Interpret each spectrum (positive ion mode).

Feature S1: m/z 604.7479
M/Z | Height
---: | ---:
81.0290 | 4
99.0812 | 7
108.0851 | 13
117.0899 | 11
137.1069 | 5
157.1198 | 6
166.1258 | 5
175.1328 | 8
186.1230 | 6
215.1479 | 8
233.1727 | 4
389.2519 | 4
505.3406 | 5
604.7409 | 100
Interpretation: Low-mass fragments fit 137.1069 C8H13N2+. It comes off at 8.7 min.

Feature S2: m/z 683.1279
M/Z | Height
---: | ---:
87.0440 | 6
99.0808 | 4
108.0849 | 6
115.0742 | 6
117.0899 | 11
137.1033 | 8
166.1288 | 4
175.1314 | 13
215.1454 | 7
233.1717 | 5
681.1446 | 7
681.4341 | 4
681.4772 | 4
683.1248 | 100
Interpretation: Low-mass fragments fit 99.0808 C6H11O+, 87.0440 C4H7O2+. It comes off at 8.7 min.

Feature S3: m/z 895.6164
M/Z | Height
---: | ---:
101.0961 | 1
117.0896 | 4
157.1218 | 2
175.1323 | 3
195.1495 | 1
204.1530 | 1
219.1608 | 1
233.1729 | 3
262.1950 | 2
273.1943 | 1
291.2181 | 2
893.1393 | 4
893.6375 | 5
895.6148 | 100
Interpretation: Low-mass fragments fit 157.1218 C9H17O2+, 101.0961 C6H13O+. It comes off at 8.7 min.

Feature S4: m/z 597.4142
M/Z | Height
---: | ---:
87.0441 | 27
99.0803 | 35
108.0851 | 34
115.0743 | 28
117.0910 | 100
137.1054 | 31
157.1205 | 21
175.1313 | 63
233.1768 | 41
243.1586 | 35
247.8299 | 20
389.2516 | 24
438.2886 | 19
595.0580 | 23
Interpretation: Low-mass fragments fit 117.0910 C6H13O2+, 99.0803 C6H11O+, 87.0441 C4H7O2+. It comes off at 8.7 min.

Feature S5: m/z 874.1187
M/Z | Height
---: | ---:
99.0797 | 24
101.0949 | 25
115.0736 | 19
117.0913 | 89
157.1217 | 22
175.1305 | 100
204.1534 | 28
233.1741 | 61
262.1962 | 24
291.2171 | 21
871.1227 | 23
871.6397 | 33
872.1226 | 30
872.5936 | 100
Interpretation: Low-mass fragments fit 117.0913 C6H13O2+. It comes off at 8.7 min.

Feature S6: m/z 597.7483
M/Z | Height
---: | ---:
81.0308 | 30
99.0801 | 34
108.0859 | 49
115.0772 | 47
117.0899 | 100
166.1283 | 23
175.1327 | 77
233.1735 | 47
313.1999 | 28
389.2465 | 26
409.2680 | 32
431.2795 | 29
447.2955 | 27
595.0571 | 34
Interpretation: Low-mass fragments fit 99.0801 C6H11O+. It comes off at 8.7 min.

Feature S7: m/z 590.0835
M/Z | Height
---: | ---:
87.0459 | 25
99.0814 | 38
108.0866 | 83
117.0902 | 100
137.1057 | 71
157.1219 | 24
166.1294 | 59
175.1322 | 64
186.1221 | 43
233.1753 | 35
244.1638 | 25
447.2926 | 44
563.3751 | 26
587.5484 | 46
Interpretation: Low-mass fragments fit 157.1219 C9H17O2+. It comes off at 8.7 min.

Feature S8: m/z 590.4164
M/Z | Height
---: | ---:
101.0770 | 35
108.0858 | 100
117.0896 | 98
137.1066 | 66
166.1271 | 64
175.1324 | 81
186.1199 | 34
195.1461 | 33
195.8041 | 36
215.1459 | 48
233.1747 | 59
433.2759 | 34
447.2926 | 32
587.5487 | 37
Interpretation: Low-mass fragments fit 137.1066 C8H13N2+. It comes off at 8.7 min.

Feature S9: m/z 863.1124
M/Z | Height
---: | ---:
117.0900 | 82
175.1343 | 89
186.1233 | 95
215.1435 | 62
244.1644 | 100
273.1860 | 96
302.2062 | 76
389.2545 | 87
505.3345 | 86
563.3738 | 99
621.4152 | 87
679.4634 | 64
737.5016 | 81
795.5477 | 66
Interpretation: Unassigned. It comes off at 8.7 min.

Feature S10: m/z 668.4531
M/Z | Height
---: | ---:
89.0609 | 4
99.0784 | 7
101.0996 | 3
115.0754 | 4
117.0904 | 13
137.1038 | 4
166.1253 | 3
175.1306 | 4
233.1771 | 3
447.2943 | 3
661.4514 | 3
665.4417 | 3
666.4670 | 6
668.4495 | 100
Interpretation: Low-mass fragments fit 115.0754 C6H11O2+. It comes off at 8.8 min.

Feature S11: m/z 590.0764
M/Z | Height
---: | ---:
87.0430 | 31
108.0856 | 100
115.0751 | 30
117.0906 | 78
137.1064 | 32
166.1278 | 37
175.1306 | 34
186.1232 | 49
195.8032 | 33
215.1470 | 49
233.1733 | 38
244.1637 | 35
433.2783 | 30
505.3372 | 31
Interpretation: Low-mass fragments fit 137.1064 C8H13N2+, 117.0906 C6H13O2+, 115.0751 C6H11O2+. It comes off at 8.8 min.

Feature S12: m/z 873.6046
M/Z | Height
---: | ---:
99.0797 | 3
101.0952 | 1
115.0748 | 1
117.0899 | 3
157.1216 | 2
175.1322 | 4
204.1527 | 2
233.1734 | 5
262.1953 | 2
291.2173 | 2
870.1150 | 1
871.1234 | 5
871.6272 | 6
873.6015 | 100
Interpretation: Unknown. It comes off at 8.8 min.

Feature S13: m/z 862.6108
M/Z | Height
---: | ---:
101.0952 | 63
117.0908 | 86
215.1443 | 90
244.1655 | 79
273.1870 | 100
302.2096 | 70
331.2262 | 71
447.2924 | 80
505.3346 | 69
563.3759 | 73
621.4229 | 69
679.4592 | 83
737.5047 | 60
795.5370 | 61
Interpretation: Low-mass fragments fit 117.0908 C6H13O2+. It comes off at 8.8 min.

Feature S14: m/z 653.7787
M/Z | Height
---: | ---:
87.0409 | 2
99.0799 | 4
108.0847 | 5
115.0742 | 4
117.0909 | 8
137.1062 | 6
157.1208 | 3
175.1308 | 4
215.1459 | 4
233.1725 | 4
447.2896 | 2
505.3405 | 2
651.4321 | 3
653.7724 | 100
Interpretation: Low-mass fragments fit 117.0909 C6H13O2+. It comes off at 8.8 min.

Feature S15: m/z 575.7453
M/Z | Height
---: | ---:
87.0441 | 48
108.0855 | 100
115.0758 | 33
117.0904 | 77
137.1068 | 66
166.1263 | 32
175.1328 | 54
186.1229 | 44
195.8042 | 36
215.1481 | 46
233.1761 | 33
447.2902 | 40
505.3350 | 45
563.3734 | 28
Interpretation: Low-mass fragments fit 137.1068 C8H13N2+, 115.0758 C6H11O2+, 87.0441 C4H7O2+. It comes off at 8.8 min.

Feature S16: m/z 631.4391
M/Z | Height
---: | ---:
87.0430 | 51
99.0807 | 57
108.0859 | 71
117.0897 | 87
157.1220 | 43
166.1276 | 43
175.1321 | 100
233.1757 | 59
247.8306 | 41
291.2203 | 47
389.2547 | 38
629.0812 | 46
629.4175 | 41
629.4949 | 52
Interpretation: Low-mass fragments fit 157.1220 C9H17O2+, 99.0807 C6H11O+. It comes off at 8.8 min.

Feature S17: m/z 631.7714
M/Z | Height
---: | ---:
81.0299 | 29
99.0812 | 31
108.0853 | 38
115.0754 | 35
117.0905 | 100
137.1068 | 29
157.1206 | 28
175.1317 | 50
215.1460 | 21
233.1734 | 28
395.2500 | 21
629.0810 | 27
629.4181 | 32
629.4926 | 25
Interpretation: Low-mass fragments fit 137.1068 C8H13N2+, 115.0754 C6H11O2+. It comes off at 8.8 min.

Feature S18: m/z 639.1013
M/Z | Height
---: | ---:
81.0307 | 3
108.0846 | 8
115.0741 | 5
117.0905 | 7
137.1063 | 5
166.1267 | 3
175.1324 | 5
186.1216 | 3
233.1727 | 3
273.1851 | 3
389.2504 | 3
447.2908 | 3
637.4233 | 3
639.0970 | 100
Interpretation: Unknown. It comes off at 8.8 min.

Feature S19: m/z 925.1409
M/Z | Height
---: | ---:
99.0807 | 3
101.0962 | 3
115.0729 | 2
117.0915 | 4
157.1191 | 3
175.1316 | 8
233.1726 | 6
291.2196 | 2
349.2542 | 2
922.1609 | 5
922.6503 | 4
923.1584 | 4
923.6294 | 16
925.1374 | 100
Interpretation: Low-mass fragments fit 117.0915 C6H13O2+, 101.0962 C6H13O+, 99.0807 C6H11O+. It comes off at 8.9 min.

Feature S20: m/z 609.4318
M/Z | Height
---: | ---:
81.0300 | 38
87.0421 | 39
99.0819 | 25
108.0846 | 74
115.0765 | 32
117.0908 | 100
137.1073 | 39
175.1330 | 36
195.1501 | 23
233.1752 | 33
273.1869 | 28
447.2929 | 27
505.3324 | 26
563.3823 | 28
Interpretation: Low-mass fragments fit 137.1073 C8H13N2+, 117.0908 C6H13O2+. It comes off at 8.9 min.

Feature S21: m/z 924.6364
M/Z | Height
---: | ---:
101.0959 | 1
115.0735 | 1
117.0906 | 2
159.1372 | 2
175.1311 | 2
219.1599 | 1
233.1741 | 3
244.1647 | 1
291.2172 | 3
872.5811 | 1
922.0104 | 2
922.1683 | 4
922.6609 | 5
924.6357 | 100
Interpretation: Low-mass fragments fit 117.0906 C6H13O2+, 101.0959 C6H13O+. It comes off at 8.9 min.

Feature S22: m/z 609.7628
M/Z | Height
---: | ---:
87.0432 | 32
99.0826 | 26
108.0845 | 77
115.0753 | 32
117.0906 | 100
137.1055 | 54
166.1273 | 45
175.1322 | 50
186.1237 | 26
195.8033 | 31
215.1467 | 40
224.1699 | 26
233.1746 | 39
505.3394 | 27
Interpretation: Low-mass fragments fit 117.0906 C6H13O2+, 115.0753 C6H11O2+, 87.0432 C4H7O2+. It comes off at 8.9 min.

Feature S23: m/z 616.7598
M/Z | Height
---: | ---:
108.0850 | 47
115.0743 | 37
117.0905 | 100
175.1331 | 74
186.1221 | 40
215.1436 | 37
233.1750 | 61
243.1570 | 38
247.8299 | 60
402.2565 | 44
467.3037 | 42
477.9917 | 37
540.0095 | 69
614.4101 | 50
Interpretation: Likely inorganic or metal-containing ion. This scan alone may not settle the call. (p = 0.74). It comes off at 8.9 min.

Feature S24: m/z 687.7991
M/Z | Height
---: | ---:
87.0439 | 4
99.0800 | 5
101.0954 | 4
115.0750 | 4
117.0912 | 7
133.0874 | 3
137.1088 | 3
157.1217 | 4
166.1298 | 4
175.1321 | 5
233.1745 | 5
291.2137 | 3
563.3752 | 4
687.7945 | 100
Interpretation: Low-mass fragments fit 117.0912 C6H13O2+, 115.0750 C6H11O2+, 87.0439 C4H7O2+. It comes off at 8.9 min.

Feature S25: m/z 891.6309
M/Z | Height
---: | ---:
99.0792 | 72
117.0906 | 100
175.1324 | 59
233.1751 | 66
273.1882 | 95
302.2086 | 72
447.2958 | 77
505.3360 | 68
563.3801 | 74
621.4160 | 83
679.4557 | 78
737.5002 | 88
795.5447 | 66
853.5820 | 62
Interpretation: Low-mass fragments fit 117.0906 C6H13O2+. It comes off at 8.9 min.

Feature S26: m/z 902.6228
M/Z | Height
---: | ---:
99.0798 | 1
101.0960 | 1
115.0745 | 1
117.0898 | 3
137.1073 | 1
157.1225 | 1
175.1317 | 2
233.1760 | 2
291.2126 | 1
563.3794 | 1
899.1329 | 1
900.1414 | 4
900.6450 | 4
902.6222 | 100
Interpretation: Low-mass fragments fit 157.1225 C9H17O2+, 137.1073 C8H13N2+, 101.0960 C6H13O+. It comes off at 9.0 min.

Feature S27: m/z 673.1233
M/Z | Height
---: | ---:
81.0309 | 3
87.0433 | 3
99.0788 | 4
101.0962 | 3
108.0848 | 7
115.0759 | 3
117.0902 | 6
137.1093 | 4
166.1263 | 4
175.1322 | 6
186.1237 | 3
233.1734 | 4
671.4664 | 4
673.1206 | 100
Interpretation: Low-mass fragments fit 101.0962 C6H13O+, 87.0433 C4H7O2+. It comes off at 9.0 min.

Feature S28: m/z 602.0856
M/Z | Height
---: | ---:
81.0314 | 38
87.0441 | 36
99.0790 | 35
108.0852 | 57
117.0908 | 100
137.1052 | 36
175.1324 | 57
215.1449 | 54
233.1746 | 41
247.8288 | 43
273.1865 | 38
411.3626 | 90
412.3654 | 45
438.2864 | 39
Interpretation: Low-mass fragments fit 117.0908 C6H13O2+, 87.0441 C4H7O2+. It comes off at 9.0 min.

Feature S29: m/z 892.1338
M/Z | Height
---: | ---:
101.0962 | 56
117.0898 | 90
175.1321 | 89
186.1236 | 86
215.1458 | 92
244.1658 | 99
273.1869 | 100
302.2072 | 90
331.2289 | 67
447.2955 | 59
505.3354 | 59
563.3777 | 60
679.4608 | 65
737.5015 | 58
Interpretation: Low-mass fragments fit 101.0962 C6H13O+. It comes off at 9.0 min.
